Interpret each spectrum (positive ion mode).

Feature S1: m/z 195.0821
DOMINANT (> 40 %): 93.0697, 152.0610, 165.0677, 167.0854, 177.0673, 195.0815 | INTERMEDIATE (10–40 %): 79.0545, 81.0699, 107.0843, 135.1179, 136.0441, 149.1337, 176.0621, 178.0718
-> By mass alone: 93.0697 C7H9+, 81.0699 C6H9+, 79.0545 C6H7+.

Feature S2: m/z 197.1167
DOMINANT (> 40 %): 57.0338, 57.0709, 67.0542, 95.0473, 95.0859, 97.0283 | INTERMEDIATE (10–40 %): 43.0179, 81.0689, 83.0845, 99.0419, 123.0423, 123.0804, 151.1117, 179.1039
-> The ion is C11H17O3+.
Annotated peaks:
- 43.0179 C2H3O+
- 57.0338 C3H5O+
- 67.0542 C5H7+
- 81.0689 C6H9+
- 83.0845 C6H11+
- 95.0859 C7H11+
- 97.0283 C5H5O2+
- 123.0804 C8H11O+ loss of C3H6O2
- 151.1117 C10H15O+ loss of CH2O2

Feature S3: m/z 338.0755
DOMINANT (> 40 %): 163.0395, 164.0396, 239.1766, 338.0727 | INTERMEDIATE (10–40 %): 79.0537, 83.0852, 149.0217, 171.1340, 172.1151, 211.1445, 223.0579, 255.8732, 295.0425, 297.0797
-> By mass alone: 83.0852 C6H11+, 79.0537 C6H7+.

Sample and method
Species: Homo sapiens
Instrument: 6545 Q-TOF LC/MS
Study: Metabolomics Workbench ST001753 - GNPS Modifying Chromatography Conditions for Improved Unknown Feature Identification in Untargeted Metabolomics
